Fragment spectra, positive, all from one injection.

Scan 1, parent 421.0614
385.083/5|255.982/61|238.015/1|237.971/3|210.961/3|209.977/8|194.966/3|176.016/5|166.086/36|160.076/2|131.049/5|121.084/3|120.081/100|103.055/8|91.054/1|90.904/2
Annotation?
Small ions: 120.081 C8H10N+, 103.055 C8H7+. Often a marker: 120.081 (phenylalanine immonium); isomers are possible. No confident formula. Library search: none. Eluted at 40 s.

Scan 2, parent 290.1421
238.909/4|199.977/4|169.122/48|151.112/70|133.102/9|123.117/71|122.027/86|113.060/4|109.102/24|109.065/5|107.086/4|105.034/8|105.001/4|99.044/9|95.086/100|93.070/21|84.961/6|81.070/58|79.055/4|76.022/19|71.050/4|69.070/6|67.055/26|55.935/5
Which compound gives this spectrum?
Tentative composition C13H24NO4S+. Confidence 0.84. Eluted at 212 s.
Peak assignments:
  169.122 C10H17O2+
  151.112 C10H15O+
  133.102 C10H13+
  123.117 C9H15+
  122.027 C3H8NO2S+
  109.102 C8H13+
  109.065 C7H9O+
  107.086 C8H11+
  105.034 C7H5O+
  99.044 C5H7O2+
  95.086 C7H11+
  93.070 C7H9+
  81.070 C6H9+
  76.022 C2H6NS+
  71.050 C4H7O+
  69.070 C5H9+
  67.055 C5H7+

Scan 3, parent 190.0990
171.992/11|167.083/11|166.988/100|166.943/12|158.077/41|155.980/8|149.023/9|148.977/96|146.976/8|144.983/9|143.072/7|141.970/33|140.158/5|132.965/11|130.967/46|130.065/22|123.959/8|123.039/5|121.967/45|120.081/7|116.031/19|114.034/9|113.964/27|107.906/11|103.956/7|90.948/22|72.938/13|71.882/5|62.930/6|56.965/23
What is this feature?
Small ions: 130.065 C9H8N+, 120.081 C8H10N+. Often a marker: 130.065 (indole methylene); isomers are possible. No confident formula. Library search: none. Eluted at 292 s.

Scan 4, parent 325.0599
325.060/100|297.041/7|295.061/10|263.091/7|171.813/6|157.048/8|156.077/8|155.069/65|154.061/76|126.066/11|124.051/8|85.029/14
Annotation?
Candidate ion formulas, none certain: C12H13N4O5S+ (87% of fragment height). The first would be C12H12N4O5S as [M+H]+. If C12H13N4O5S+: assigned ions: 156.077 C6H10N3O2+, 154.061 C6H8N3O2+, 126.066 C5H8N3O+, 124.051 C5H6N3O+, 85.029 C4H5O2+. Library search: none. Eluted at 302 s.

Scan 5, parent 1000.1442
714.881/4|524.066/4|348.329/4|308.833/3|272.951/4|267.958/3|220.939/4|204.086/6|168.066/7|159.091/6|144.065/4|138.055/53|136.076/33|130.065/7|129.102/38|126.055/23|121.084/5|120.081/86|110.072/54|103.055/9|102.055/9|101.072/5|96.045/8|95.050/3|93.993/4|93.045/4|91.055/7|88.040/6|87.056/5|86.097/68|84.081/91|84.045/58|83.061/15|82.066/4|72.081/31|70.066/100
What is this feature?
Small ions: 130.065 C9H8N+, 129.102 C6H13N2O+, 126.055 C6H8NO2+, 120.081 C8H10N+, 110.072 C5H8N3+, 103.055 C8H7+, 102.055 C4H8NO2+, 101.072 C4H9N2O+, 96.045 C5H6NO+, 91.055 C7H7+, 88.040 C3H6NO2+, 87.056 C3H7N2O+, 86.097 C5H12N+, 84.081 C5H10N+, 84.045 C4H6NO+, 83.061 C4H7N2+, 72.081 C4H10N+, 70.066 C4H8N+. Often a marker: 120.081 (phenylalanine immonium), 110.072 (histidine immonium), 86.097 (leucine or isoleucine immonium); isomers are possible. No confident formula. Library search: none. Eluted at 323 s.

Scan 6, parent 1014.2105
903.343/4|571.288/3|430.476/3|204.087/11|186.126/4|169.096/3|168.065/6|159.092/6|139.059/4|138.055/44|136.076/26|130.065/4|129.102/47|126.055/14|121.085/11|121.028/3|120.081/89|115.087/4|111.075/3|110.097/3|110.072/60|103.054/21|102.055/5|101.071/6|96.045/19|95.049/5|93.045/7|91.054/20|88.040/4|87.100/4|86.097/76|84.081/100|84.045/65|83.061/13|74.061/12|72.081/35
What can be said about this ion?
Small ions: 159.092 C10H11N2+, 136.076 C8H10NO+, 120.081 C8H10N+, 110.072 C5H8N3+, 103.054 C8H7+, 101.071 C4H9N2O+, 96.045 C5H6NO+, 93.045 C5H5N2+, 91.054 C7H7+, 86.097 C5H12N+, 84.081 C5H10N+, 84.045 C4H6NO+, 83.061 C4H7N2+, 74.061 C3H8NO+, 72.081 C4H10N+. Often a marker: 136.076 (tyrosine immonium), 120.081 (phenylalanine immonium), 110.072 (histidine immonium); isomers are possible. No confident formula. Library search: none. Eluted at 324 s.

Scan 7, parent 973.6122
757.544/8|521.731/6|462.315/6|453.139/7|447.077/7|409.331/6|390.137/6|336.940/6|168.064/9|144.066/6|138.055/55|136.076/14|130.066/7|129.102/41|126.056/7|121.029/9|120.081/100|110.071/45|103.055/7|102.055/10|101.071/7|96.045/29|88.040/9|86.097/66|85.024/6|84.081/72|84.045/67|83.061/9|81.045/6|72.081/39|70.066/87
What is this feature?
Small ions: 144.066 C6H10NO3+, 130.066 C9H8N+, 129.102 C6H13N2O+, 126.056 C6H8NO2+, 120.081 C8H10N+, 110.071 C5H8N3+, 103.055 C8H7+, 102.055 C4H8NO2+, 101.071 C4H9N2O+, 96.045 C5H6NO+, 88.040 C3H6NO2+, 86.097 C5H12N+, 84.081 C5H10N+, 84.045 C4H6NO+, 83.061 C4H7N2+, 81.045 C4H5N2+, 72.081 C4H10N+, 70.066 C4H8N+. Often a marker: 120.081 (phenylalanine immonium), 110.071 (histidine immonium), 86.097 (leucine or isoleucine immonium); isomers are possible. No confident formula. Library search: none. Eluted at 337 s.

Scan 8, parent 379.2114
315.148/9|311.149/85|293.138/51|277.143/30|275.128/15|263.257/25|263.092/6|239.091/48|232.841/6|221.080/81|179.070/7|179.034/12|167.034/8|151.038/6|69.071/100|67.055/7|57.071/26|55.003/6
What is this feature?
Neutral losses: C5H8 to 311.149. Small ions: 69.071 C5H9+, 67.055 C5H7+, 57.071 C4H9+. No confident formula. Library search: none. Eluted at 345 s.

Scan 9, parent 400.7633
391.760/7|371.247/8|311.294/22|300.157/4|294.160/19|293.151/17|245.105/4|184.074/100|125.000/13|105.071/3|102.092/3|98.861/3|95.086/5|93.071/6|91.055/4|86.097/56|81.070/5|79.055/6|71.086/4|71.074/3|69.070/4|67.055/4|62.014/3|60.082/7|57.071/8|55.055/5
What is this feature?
Small ions: 93.071 C7H9+, 86.097 C5H12N+, 79.055 C6H7+, 60.082 C3H10N+, 57.071 C4H9+. No confident formula. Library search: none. Eluted at 455 s.

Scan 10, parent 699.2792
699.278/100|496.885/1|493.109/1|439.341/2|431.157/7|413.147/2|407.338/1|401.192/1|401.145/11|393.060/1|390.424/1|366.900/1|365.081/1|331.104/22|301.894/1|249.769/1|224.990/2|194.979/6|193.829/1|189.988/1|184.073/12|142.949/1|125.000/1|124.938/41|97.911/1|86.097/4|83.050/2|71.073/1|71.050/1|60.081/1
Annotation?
Small ions: 86.097 C5H12N+, 83.050 C5H7O+. No confident formula. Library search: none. Eluted at 504 s.

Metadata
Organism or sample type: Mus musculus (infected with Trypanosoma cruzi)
MS platform: Q Exactive
Preparation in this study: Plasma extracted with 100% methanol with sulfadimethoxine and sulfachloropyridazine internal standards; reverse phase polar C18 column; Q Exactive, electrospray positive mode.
Health: acute Chagas disease
Extract: methanol (100%)
Treatment: untreated
Method: polar C18, positive mode, Q Exactive
Material: blood plasma
Latitude and longitude as deposited: 35.19 N, 97.44 W
Data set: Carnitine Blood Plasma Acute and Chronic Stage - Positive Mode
